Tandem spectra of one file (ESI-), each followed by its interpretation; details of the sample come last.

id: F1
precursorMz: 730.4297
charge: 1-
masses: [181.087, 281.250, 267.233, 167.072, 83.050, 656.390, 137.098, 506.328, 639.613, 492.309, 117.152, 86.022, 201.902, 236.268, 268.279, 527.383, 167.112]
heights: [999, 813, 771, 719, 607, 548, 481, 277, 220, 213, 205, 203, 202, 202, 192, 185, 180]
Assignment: Tentative composition C37H65NO11P-. Eluted at 3.5 min. CE 30.
Fragment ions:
83.050 C5H7O-
137.098 C9H13O-
167.072 C9H11O3-
181.087 C10H13O3-
267.233 C17H31O2-
281.250 C18H33O2-
492.309 C24H47NO7P-
527.383 C29H53NO7-•

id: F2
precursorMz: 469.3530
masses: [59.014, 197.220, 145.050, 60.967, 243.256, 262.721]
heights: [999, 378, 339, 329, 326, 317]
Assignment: Tentative composition C27H49O6-. This scan alone may not settle the call. The spectrum may be mixed. Eluted at 3.5 min. CE 30.

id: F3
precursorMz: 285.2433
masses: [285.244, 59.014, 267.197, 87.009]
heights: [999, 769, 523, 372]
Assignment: Tentative composition C17H33O3-. This scan alone may not settle the call. The spectrum may be mixed. Eluted at 3.5 min. CE 30.
Fragment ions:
59.014 C2H3O2-
87.009 C3H3O3- (C14H30 lost)
285.244 C17H33O3- precursor

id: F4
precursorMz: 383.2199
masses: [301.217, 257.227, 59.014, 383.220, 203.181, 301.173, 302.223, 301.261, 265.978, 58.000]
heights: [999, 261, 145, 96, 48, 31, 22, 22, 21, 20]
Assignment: Tentative composition C24H31O4-. Eluted at 3.6 min. CE 30.
Fragment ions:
59.014 C2H3O2-
203.181 C15H23- (C9H8O4 lost)
301.217 C20H29O2- (C4H2O2 lost)
383.220 C24H31O4- precursor

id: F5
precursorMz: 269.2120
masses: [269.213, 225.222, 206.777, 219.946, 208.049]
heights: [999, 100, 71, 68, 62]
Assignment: Ion formula C16H29O3-; adduct and structure open. The spectrum may be mixed. Eluted at 3.5 min. CE 30.

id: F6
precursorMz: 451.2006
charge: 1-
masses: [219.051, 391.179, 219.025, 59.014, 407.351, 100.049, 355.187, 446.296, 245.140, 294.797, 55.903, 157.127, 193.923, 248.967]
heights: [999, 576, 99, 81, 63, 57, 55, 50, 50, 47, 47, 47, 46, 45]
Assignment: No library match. Tentative formulas, best first: C20H35O9S- 0.17. Losses from the precursor: C2H4O2 to 391.179. Eluted at 3.6 min. CE 30.

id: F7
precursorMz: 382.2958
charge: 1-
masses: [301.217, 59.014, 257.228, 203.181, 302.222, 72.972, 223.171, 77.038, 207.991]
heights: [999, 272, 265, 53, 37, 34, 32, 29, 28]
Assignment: Ion formula C22H40NO4-; adduct and structure open. This scan alone may not settle the call. Eluted at 3.5 min. CE 30.
Fragment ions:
59.014 C2H3O2-
203.181 C15H23- (C7H17NO4 lost)
257.228 C19H29- (C3H11NO4 lost)
301.217 C20H29O2- (C2H11NO2 lost)

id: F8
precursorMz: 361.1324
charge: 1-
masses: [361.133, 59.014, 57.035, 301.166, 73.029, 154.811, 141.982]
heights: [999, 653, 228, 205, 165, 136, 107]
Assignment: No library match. Tentative formulas, best first: C16H25O7S- 0.40. The spectrum may be mixed. Eluted at 3.5 min. CE 30.

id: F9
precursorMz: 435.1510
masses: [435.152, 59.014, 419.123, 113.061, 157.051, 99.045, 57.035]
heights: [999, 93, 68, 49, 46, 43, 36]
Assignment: Tentative composition C18H27O12-. This scan alone may not settle the call. Eluted at 3.5 min. CE 30.
Fragment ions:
57.035 C3H5O-
59.014 C2H3O2-
99.045 C5H7O2-
113.061 C6H9O2-
157.051 C7H9O4-
435.152 C18H27O12- precursor

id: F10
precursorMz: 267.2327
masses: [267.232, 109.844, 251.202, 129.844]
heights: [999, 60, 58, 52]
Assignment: Tentative composition C17H31O2-. Eluted at 3.5 min. CE 30.

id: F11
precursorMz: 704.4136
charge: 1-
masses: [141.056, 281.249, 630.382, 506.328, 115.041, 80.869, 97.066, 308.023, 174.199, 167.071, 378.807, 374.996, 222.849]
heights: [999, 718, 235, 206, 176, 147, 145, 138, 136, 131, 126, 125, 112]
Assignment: Tentative composition C35H63NO11P-. Eluted at 3.5 min. CE 30.
Fragment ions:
97.066 C6H9O-
115.041 C5H7O3-
141.056 C7H9O3-
167.071 C9H11O3-
281.249 C18H33O2-
506.328 C32H44NO4- (C3H19O7P lost)

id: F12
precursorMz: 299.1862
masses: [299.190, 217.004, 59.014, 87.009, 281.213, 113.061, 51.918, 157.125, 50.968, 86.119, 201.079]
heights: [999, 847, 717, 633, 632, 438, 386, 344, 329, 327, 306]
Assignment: Ion formula C16H27O5-; adduct and structure open. This scan alone may not settle the call. The spectrum may be mixed. Eluted at 3.5 min. CE 30.

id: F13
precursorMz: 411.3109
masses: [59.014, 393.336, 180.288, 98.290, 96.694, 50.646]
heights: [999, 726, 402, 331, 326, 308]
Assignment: Tentative composition C24H43O5-. This scan alone may not settle the call. The spectrum may be mixed. Eluted at 3.5 min. CE 30.

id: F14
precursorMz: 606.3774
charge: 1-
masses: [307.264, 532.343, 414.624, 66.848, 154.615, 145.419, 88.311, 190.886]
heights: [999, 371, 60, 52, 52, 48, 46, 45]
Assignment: Tentatively the lipid LPC 20:2 (C28H54NO7P, [M+CH3COO]-). This scan alone may not settle the call. Eluted at 3.5 min. CE 30.
Fragment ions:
307.264 C20H35O2-

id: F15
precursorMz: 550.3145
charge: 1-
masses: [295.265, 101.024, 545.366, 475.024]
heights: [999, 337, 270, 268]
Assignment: Tentative composition C26H49NO9P-. This ion alone may not settle the call. Eluted at 3.5 min. CE 30.
Fragment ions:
101.024 C4H5O3-
295.265 C19H35O2-

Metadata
Instrument: Thermo Orbitrap ID-X Tribrid
Preparation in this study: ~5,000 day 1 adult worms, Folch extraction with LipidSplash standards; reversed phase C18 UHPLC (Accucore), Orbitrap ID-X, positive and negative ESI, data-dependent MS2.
Method: negative mode lipidomics, C18
Run type: pooled QC
Sample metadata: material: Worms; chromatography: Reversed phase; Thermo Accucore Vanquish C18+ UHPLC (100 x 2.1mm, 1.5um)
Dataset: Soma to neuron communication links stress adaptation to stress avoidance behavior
